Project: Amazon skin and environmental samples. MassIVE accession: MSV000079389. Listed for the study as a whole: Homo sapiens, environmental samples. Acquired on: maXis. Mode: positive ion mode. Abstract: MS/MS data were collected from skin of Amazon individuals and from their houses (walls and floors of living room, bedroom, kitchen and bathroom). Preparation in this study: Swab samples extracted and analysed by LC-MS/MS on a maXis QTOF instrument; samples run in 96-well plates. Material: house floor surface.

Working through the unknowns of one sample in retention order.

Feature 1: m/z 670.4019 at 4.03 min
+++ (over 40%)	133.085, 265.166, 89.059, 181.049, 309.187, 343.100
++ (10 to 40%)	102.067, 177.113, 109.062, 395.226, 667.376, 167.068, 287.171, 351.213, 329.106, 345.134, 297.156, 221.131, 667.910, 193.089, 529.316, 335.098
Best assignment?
Small ions: 89.059 C4H9O2+. No formula scored well. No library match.

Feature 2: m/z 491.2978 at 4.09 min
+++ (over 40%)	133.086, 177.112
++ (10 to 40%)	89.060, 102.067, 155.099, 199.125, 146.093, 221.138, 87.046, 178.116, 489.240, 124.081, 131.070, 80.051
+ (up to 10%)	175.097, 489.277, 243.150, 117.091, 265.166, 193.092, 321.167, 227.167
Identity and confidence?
Small ions: 133.086 C6H13O3+, 89.060 C4H9O2+. No formula scored well. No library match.

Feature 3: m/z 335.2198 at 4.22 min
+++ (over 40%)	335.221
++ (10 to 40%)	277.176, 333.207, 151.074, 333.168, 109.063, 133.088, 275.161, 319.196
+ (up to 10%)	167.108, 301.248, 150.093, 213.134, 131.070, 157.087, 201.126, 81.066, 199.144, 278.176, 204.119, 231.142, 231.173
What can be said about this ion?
Ion formula probably C18H32NaO4+.

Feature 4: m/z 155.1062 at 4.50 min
+++ (over 40%)	109.101 [C8H13+], 155.108 [precursor]
++ (10 to 40%)	137.096 [C9H13O+], 93.071 [C7H9+], 95.048, 110.103, 95.085 [C7H11+], 85.027, 85.067, 128.096
+ (up to 10%)	137.055, 86.030, 119.083, 94.036, 108.908, 124.047, 128.081, 97.097
Which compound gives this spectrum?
C9H15O2+; most likely C9H14O2 as [M+H]+. No structure assigned. A better scan would help confirm this. (p = 0.91).
Possible structures for C9H14O2 [M+H]+ (probability): 4-methyl-2-propan-2-yl-2,3-dihydropyran-6-one, CC1=CC(=O)OC(C(C)C)C1 0.34 | 2-nonen-4-olide, CCCCCC1C=CC(=O)O1 0.14 | 2-butan-2-yl-2,3-dihydropyran-6-one, CCC(C)C1CC=CC(=O)O1 0.03 | 2-butyl-3-methyl-2H-furan-5-one, CCCCC1OC(=O)C=C1C 0.03 | 2-(3-methylcyclohexen-1-yl)acetic acid, CC1C=C(CC(=O)O)CCC1 0.03 | none of these 0.43

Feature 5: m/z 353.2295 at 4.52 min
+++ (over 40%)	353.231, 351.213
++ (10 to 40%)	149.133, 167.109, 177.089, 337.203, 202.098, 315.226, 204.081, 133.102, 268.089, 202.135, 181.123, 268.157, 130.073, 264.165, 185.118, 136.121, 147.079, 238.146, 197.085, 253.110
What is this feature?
Ion formula probably C18H34NaO5+. Another ion of the same compound would help confirm this.

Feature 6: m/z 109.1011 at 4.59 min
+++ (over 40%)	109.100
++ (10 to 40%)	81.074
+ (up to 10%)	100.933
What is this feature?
Ion formula probably C8H13+. Possibly formed in the source.

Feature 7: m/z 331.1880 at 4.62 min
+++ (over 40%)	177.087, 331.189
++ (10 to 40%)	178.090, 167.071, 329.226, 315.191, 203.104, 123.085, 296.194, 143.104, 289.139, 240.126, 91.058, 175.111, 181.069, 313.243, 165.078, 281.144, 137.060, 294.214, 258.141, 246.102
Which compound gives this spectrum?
Ion formula probably C18H28NaO4+.

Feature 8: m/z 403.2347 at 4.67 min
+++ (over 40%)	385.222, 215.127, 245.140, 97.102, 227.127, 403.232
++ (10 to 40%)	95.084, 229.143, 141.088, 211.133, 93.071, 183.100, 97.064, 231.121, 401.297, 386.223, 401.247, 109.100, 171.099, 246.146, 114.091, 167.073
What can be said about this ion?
Small ions: 97.102 C7H13+, 93.071 C7H9+. Candidate ion formulas, none certain: C21H31N4O4+ (73% of fragment height). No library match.
